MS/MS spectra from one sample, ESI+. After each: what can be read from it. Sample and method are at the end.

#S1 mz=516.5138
strong (>30%): 250.2526 [C17H32N+]
weak (<5%): 95.0862 110.1272 198.9395 231.7358
What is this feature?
Ion formula probably C35H66NO+.

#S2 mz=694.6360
strong (>30%): 309.2791 [C20H37O2+] 311.2944 [C20H39O2+] 694.6294 [precursor]
medium (5-30%): 59.0607 144.9368 550.4940
What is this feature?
Ion formula probably C43H84NO5+.

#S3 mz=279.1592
strong (>30%): 149.0235 [C8H5O3+]
weak (<5%): 57.0703 167.0337 205.0860
Which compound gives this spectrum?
Tentatively MEHP, CCCCC(CC)COC(=O)c1ccccc1C(=O)O (C16H22O4, [M+H]+). Class: Benzene and substituted derivatives.
Ranked candidates for C16H22O4 [M+H]+: MEHP, CCCCC(CC)COC(=O)c1ccccc1C(=O)O: 0.65 | Octyl hydrogen phthalate, CCCCCCCCOC(=O)c1ccccc1C(=O)O: 0.04 | not listed: 0.31

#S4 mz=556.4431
strong (>30%): 89.0599 [C4H9O2+] 133.0858 [C6H13O3+] 177.1122 [C8H17O4+] 371.2278 [C16H35O9+]
medium (5-30%): 61.0115 69.8918 95.8655 146.1593 162.0862 163.0041 180.7800 259.7538 458.2843 470.7124 474.6996 488.9637
What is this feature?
Ion formula probably C28H62NO9+. The call may need more than this one scan.
Ranked candidates for C28H58O9 [M+NH4]+: Octaethylene glycol monododecyl ether, CCCCCCCCCCCCOCCOCCOCCOCCOCCOCCOCCOCCO: 0.45 | not listed: 0.55

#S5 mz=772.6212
strong (>30%): 184.0735 [C5H15NO4P+]
weak (<5%): 772.6222 [precursor]
Which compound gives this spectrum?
Ion C44H87NO7P+, likely [M+H]+ of C44H86NO7P; structure open. Class: Glycerophospholipids.

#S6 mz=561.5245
strong (>30%): 81.0700 [C6H9+] 95.0858 [C7H11+] 97.1014 [C7H13+] 109.1010 [C8H13+] 279.2679 [C19H35O+]
medium (5-30%): 53.8943 57.0703 [C4H9+] 59.0374 67.0545 [C5H7+] 69.0335 [C4H5O+] 69.0701 [C5H9+] 71.0859 [C5H11+] 79.9544 83.0857 [C6H11+] 97.0648 [C6H9O+] 99.1298 99.9132 107.0855 [C8H11+] 121.1013 [C9H13+] 130.1659 135.1165 [C10H15+] 139.8198 149.1333 [C11H17+] 166.0234 244.3020
Which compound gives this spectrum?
Ion formula probably C37H69O3+.

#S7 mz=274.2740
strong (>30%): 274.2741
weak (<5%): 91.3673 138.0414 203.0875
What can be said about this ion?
Composition C16H36NO2+; not identified further. A better scan would help confirm this.

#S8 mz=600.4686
strong (>30%): 89.0598 [C4H9O2+] 133.0859 [C6H13O3+] 177.1120 [C8H17O4+] 415.2530 [C18H39O10+]
medium (5-30%): 52.0285 54.9977 138.0948 144.1131 197.2110 216.9709 404.8460 516.6713 541.1969 541.8244
Best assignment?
Tentatively Polidocanol, CCCCCCCCCCCCOCCOCCOCCOCCOCCOCCOCCOCCOCCO or a related isomer (C30H62O10, [M+NH4]+). Class: Organooxygen compounds.
Ranked candidates for C30H62O10 [M+NH4]+: Polidocanol, CCCCCCCCCCCCOCCOCCOCCOCCOCCOCCOCCOCCOCCO: 0.70 | not listed: 0.30

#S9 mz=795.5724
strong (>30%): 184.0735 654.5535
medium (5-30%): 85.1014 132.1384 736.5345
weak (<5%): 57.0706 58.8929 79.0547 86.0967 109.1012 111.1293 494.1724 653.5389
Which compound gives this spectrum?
Composition C45H81NO8P+; not identified further. Class: Glycerophospholipids. What was isolated is the M+1 isotope of that ion.

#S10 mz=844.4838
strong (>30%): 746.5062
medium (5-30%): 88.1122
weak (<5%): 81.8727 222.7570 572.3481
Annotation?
Neutral losses: H3PO4 to 746.5062. Low-mass fragments fit 88.1122 C5H14N+.

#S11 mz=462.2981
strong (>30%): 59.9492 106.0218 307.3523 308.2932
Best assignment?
Ion formula probably C28H41NNaO3+.

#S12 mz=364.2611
strong (>30%): 266.2844 [C18H36N+ (H3PO4 lost)] 364.2613 [precursor]
weak (<5%): 314.1097 353.1021
What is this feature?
Ion formula probably C18H39NO4P+.

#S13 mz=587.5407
strong (>30%): 67.0544 [C5H7+] 69.0338 [C4H5O+] 69.0698 [C5H9+] 81.0698 [C6H9+] 83.0856 [C6H11+] 95.0858 [C7H11+] 97.1013 [C7H13+] 121.1014 [C9H13+] 135.1165 [C10H15+]
medium (5-30%): 52.9998 57.0703 [C4H9+] 79.0545 [C6H7+] 81.0337 [C5H5O+] 93.0698 [C7H9+] 97.0649 [C6H9O+] 109.1013 [C8H13+] 111.1171 [C8H15+] 112.1496 140.0143 147.1167 [C11H15+] 168.0554 183.8067 305.2824 410.7710
Identity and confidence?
Ion C39H71O3+, likely [M+H]+ of C39H70O3; structure open.
Ranked candidates for C39H70O3 [M+H]+: 2-[(Z)-octadec-9-enoyl]-4-oxohenicos-12-enal, CCCCCCCCC=CCCCCCCCC(=O)CC(C=O)C(=O)CCCCCCCC=CCCCCCCCC: 0.07 | CCCCCC=CCC=CCCCCCCCC(=O)OCCCC(=O)CCCCCCCC=CCCCCCCCC (in silico): 0.06 | CCCCCC=CCC=CCCCCCCCCC(O)CCOC(=O)CCCCCCCC=CCC=CCCCCC: 0.04 | not listed: 0.83

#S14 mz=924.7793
strong (>30%): 116.1432 [C7H18N+] 230.1139 265.2549 272.1875 279.2690 [C19H35O+] 339.2938 [C24H37N+•] 453.5165 561.5233 [C37H69O3+] 586.4955 [C34H69NO4P+] 818.3287
Identity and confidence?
Likely the lipid PE 50:1 (C55H108NO8P, [M+H-H2O]+).

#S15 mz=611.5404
strong (>30%): 67.0543 [C5H7+] 77.8885 81.0702 [C6H9+] 95.0859 [C7H11+] 97.1012 [C7H13+] 107.9450 119.1356 121.1014 [C9H13+] 135.1172 [C10H15+] 203.7637 307.3001 [C21H39O+] 533.6918
What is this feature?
Ion C41H71O3+, likely [M+H-2H2O]+ of C41H74O5; structure open.

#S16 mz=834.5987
strong (>30%): 184.0737 651.5320 834.6010 [precursor]
medium (5-30%): 86.0964 [C5H12N+] 119.8835 146.9816 [C2H5NaO4P+] 212.1063 [C14H14NO+] 283.1077 [C12H21NaO4P+] 467.6703 775.5287 [C43H77NaO8P+ (C3H9N lost)]
Best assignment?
Ion formula probably C46H86NNaO8P+.

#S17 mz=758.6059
strong (>30%): 184.0735 [C5H15NO4P+] 617.5508 [C40H73O4+]
weak (<5%): 83.0855 95.0857 97.1009 109.1012 265.2521 279.2692 618.5574 758.6044 [precursor]
Best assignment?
Ion formula probably C43H85NO7P+. Class: Glycerophospholipids.

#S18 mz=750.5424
strong (>30%): 88.1122 [C5H14N+] 164.0084 [C2H8NNaO4P+] 707.4997 [C39H73NaO7P+ (C2H5N lost)]
medium (5-30%): 120.9663 145.9978 [C2H6NNaO3P+] 184.0733 441.2404 [C23H38O6P+] 587.5428 [C39H71O3+] 609.5223 750.5407 [precursor]
weak (<5%): 95.0857 185.0766 305.2835 [C21H37O+] 412.2569
Annotation?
Ion formula probably C41H78NNaO7P+. Class: Glycerophospholipids.

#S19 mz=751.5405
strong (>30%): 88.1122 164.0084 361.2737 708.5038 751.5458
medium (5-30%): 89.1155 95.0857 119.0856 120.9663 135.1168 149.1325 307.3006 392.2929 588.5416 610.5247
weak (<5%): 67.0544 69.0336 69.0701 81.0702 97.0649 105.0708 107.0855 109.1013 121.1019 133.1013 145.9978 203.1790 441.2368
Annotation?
Low-mass fragments fit 149.1325 C11H17+, 135.1168 C10H15+, 119.0856 C9H11+, 95.0857 C7H11+, 88.1122 C5H14N+.

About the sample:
Source: Homo sapiens
MS platform: Thermo Q Exactive Orbitrap
Preparation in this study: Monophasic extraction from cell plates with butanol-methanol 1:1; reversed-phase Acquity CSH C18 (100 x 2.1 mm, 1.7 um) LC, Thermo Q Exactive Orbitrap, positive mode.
Genotype: wild type control
Extract: butanol-methanol 1:1
Material: prostate cancer cells
Strain: 22Rv1
Sample: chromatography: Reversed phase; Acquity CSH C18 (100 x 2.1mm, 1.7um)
Title: THEM6-mediated lipid remodelling sustains stress resistance in cancer (Part 2)
